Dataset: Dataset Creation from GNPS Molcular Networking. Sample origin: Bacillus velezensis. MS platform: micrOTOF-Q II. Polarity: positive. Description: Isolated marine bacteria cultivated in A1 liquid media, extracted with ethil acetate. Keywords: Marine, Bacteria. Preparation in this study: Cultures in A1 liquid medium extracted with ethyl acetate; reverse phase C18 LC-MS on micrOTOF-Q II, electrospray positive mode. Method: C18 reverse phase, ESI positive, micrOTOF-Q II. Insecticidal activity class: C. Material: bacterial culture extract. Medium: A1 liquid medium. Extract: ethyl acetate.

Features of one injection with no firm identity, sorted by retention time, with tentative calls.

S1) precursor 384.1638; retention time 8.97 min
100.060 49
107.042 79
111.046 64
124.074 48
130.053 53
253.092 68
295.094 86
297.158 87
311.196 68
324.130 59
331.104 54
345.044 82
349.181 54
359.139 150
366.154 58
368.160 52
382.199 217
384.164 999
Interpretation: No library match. No confident formula. Mass differences fit H2O to 366.154.

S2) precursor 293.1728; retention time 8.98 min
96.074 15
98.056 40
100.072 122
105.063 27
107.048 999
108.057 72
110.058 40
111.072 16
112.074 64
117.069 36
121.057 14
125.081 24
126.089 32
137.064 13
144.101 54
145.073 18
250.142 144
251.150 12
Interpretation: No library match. No confident formula.

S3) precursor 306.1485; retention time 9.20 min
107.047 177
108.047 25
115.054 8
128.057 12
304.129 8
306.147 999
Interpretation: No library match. Formula candidates: C12H24N3O4S+, score 0.17.

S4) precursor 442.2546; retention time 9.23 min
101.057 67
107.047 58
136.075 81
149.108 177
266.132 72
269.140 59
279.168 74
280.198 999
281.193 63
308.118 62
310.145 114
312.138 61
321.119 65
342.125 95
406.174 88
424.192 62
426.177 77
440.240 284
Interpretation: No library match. Formula candidates: C21H36N3O7+, score 0.44. Mass differences fit C6H10O5 to 280.198.

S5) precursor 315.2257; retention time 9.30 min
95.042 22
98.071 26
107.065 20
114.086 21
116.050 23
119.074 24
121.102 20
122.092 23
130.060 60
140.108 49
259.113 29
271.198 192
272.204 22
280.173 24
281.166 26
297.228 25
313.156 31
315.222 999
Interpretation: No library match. No confident formula. Small ions: 140.108 C8H14NO+, 121.102 C9H13+.

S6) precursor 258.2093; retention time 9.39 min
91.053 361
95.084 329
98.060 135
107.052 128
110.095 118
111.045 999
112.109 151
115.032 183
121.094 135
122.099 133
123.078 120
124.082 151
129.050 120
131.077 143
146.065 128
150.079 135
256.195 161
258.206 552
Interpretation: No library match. Formula candidates: C14H28NO3+, score 0.18.

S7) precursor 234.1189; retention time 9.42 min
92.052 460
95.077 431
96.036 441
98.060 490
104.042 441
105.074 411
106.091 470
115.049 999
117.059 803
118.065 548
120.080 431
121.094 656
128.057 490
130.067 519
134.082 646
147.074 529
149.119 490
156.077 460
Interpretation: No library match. No confident formula. Mass differences fit C5H7NO3 to 105.074.

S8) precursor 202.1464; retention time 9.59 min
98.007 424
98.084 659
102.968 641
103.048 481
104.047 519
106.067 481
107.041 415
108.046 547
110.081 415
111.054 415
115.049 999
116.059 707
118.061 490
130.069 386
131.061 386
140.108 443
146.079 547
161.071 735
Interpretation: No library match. No confident formula. Small ions: 140.108 C8H14NO+.

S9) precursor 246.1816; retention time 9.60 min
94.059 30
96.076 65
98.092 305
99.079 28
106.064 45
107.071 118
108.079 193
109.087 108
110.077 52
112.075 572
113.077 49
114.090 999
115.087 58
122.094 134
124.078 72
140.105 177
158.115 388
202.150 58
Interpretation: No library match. Formula candidates: C11H24N3O3+, score 0.19. Small ions: 115.087 C5H11N2O+.

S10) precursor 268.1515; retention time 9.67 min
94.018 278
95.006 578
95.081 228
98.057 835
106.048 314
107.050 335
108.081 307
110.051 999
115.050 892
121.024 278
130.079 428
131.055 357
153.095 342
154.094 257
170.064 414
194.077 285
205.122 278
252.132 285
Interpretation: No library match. No confident formula. Small ions: 106.048 C3H8NO3+.

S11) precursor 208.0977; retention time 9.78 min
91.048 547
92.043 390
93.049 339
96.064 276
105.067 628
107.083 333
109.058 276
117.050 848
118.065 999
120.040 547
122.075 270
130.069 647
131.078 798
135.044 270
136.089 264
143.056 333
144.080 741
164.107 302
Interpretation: Best ion formula, uncertain: C11H14NO3+. Much of the strong signal is not assigned to this ion.

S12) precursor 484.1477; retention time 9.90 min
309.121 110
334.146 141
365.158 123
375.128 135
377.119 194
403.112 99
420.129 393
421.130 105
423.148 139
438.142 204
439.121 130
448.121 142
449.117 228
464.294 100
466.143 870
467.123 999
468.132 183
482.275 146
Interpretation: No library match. No confident formula. Mass differences fit 2 H2O to 448.121, CH3NO to 439.121, CH2O2 to 438.142, CH2O2 + H2O to 420.129.

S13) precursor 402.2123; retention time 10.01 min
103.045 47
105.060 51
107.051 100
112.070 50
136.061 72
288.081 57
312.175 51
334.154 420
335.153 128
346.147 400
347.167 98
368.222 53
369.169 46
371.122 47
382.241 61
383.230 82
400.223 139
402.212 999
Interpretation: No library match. No confident formula. Mass differences fit H2S to 368.222, C4H8 to 346.147.

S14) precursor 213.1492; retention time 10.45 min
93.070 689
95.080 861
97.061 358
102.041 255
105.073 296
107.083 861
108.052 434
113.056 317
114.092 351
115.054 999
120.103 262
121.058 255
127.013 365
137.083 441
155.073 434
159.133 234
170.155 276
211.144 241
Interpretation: Best ion formula, uncertain: C12H21O3+. Much of the strong signal is not assigned to this ion.

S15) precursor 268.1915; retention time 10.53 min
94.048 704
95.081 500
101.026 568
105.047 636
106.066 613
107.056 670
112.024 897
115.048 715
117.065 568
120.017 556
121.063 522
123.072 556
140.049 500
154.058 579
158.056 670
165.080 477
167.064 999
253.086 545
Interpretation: Peaks explained: 121.063 C8H9O+, 106.066 C7H8N+, 94.048 C2H8NO3+. Best ion formula, uncertain: C15H26NO3+.

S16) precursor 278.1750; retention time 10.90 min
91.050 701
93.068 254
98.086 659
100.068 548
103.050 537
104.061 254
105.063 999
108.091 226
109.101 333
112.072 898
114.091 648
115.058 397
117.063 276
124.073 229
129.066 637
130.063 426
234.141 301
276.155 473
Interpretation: Best ion formula, uncertain: C16H24NO3+. Much of the strong signal is not assigned to this ion.

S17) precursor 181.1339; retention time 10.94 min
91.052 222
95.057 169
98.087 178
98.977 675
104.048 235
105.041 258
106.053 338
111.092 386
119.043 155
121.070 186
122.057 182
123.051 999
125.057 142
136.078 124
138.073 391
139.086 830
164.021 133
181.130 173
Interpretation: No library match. No confident formula. Mass differences fit C3H6 to 139.086. Small ions: 111.092 C6H11N2+.

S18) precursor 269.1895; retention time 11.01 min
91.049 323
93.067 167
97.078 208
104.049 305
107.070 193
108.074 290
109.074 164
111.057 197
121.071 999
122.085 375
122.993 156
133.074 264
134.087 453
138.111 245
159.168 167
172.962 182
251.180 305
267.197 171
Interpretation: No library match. No confident formula. Mass differences fit H2O to 251.180. Small ions: 107.070 C4H11O3+.

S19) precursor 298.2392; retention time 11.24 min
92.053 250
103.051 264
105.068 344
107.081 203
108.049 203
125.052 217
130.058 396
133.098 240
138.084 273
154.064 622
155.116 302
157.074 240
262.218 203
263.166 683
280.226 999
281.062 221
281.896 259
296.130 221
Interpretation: Peaks explained: 280.226 C17H30NO2+, 262.218 C17H28NO+, 105.068 C8H9+. Best ion formula, uncertain: C17H32NO3+.

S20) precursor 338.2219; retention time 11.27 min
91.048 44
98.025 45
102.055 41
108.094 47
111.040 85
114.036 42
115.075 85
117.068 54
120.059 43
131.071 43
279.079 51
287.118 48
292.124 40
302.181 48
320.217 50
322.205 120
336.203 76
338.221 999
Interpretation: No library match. No confident formula. Small ions: 102.055 C4H8NO2+, 98.025 C4H4NO2+.

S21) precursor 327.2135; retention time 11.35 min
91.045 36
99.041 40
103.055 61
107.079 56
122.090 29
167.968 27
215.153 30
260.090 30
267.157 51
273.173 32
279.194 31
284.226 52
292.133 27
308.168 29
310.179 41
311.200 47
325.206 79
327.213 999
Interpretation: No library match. No confident formula. Small ions: 107.079 C3H11N2O2+.

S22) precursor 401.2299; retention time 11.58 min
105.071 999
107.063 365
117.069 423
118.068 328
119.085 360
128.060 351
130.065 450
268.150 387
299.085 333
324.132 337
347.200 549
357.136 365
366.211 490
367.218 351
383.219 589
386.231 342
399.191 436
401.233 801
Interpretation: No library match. No confident formula. Mass differences fit H2O to 383.219.

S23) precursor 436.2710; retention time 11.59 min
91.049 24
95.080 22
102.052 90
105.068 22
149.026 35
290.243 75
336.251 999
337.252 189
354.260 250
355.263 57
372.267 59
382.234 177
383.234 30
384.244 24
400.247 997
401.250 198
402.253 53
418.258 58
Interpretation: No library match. No confident formula. Mass differences fit 2 H2O to 400.247, 3 H2O to 382.234.

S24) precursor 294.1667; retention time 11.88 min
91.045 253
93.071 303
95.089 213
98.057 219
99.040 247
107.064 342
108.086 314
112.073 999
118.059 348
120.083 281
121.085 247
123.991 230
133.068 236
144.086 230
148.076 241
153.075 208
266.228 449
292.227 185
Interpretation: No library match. No confident formula. Small ions: 121.085 C5H13O3+, 93.071 C7H9+.

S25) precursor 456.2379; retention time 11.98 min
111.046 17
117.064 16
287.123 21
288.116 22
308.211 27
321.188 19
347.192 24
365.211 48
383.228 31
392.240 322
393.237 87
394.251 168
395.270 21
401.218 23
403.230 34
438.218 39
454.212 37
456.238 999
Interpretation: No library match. Formula candidates: C19H39NO9P+, score 0.23. Small ions: 117.064 C4H9N2O2+.
